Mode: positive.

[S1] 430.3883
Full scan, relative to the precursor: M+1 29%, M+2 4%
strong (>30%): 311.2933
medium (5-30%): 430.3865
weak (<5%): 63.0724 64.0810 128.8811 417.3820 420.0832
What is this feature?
Ion formula probably C25H52NO4+. (p = 0.51). It comes off at 10.3 min. CE 30.
Annotated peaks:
  311.2933 C20H39O2+
  430.3865 precursor

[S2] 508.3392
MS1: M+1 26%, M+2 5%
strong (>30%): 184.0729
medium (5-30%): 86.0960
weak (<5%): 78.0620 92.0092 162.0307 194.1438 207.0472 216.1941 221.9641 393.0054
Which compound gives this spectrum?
A weak lead: LPC 17:1, C25H50NO7P, [M+H]+. (p = 0.54). It comes off at 5.5 min. CE 30.
Annotated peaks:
  86.0960 C5H12N+
  184.0729 C5H15NO4P+

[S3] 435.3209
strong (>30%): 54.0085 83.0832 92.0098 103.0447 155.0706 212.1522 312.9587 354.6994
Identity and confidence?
Ion formula probably C25H43N2O4+. Much of the strong signal is not assigned to this ion. It comes off at 16.6 min. CE 30.

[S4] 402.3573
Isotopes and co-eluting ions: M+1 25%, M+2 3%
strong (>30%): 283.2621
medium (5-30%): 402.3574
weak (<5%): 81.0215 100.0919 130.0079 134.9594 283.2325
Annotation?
Ion formula probably C23H48NO4+. (p = 0.74). It comes off at 6.1 min. CE 30.
Structure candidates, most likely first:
  2-hexadecanoyloxyethyl-bis(2-hydroxyethyl)-methylazanium, CCCCCCCCCCCCCCCC(=O)OCC[N+](C)(CCO)CCO as [M]+: 0.05
  12-(oxan-2-yloxy)octadecanoic acid, CCCCCCC(CCCCCCCCCCC(=O)O)OC1CCCCO1 as [M+NH4]+: 0.03
  CCCCCCCCCCCCCCCC(=O)OCCN(C)CCOCCO as [M+H]+ (in silico): 0.03
  other: 0.89
Annotated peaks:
  283.2621 C18H35O2+
  402.3574 precursor

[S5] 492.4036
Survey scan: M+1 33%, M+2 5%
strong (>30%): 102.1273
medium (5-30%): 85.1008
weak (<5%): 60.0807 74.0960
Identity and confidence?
Ion formula probably C30H54NO4+. (p = 0.81). It comes off at 16.7 min. CE 30.
Annotated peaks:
  85.1008 C6H13+

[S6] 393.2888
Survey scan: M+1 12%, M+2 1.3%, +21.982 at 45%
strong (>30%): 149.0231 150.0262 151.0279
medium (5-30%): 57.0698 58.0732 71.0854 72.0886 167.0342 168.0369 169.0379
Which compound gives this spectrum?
By mass alone: 71.0854 C5H11+, 57.0698 C4H9+. No formula scored well. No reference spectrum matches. It comes off at 16.6 min. CE 30.

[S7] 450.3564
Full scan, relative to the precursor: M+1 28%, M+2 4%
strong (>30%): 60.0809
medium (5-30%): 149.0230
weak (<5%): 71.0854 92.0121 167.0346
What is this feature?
Ion formula probably C27H48NO4+. This scan alone may not settle the call. (p = 0.90). It comes off at 16.0 min. CE 30.
Annotated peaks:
  60.0809 C3H10N+
  149.0230 C8H5O3+

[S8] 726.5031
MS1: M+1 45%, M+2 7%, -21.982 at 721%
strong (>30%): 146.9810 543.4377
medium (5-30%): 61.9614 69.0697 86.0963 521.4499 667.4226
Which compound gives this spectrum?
C38H74NNaO8P+; most likely C38H74NO8P as [M+Na]+. No structure assigned. (p = 0.85). It comes off at 18.1 min. CE 30.
Annotated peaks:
  69.0697 C5H9+
  86.0963 C5H12N+
  146.9810 C2H5NaO4P+

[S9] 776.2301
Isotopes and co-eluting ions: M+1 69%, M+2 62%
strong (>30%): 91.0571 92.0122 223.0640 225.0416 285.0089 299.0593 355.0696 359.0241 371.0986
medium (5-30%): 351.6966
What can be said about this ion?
Reads as siloxane background ion. (p = 0.95). It comes off at 16.5 min. CE 30.

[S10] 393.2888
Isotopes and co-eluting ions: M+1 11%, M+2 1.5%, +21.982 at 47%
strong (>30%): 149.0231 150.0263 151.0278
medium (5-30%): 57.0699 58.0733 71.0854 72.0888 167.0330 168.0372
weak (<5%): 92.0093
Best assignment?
By mass alone: 71.0854 C5H11+, 57.0699 C4H9+. No formula scored well. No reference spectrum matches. It comes off at 17.3 min. CE 30.

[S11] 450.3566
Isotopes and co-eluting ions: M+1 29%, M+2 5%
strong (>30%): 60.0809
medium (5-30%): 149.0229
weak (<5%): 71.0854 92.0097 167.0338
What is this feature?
Composition C27H48NO4+; not identified further. This scan alone may not settle the call. (p = 0.91). It comes off at 16.7 min. CE 30.
Annotated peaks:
  60.0809 C3H10N+
  149.0229 C8H5O3+

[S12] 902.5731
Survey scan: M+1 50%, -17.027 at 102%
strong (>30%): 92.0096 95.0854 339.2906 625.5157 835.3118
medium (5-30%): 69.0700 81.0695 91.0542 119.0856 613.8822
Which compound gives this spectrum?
Ion formula probably C47H85NO13P+. (p = 0.51). It comes off at 18.7 min. CE 30.
Annotated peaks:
  69.0700 C5H9+
  81.0695 C6H9+
  91.0542 C7H7+
  95.0854 C7H11+
  119.0856 C9H11+
  339.2906 C24H37N+•

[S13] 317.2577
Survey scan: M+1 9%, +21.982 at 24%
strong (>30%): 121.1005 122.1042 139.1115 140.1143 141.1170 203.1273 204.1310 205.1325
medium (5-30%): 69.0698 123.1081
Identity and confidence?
By mass alone: 139.1115 C9H15O+, 121.1005 C9H13+, 69.0698 C5H9+. No formula scored well. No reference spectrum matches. It comes off at 9.0 min. CE 30.

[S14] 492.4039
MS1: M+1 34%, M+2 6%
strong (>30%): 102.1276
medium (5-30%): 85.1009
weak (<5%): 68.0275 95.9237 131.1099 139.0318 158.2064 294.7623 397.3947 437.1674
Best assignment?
Ion formula probably C30H54NO4+. (p = 0.79). It comes off at 13.2 min. CE 30.
Annotated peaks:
  85.1009 C6H13+
  102.1276 C6H16N+

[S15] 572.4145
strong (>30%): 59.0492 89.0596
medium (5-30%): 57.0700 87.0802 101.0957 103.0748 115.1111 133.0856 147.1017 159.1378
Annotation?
Candidate ion formulas, none certain: C31H58NO8+ (84% of fragment height). Under C31H58NO8+: fragments: 159.1378 C9H19O2+, 147.1017 C7H15O3+, 115.1111 C7H15O+, 103.0748 C5H11O2+, 101.0957 C6H13O+, 87.0802 C5H11O+, 59.0492 C3H7O+, 57.0700 C4H9+. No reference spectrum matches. The spectrum may be mixed. It comes off at 3.1 min. CE 30.

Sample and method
Organism: Mus musculus
Mass spectrometer: Thermo Q Exactive Orbitrap
Treatment: even-chain fatty acid mix (FA 16:0, FA 16:1(9Z))
Material: differentiated adipocytes (cultured cells)
Time: 96 h
Strain: 3T3-L1
Dose: 100 uM
Genotype: wild type
Project: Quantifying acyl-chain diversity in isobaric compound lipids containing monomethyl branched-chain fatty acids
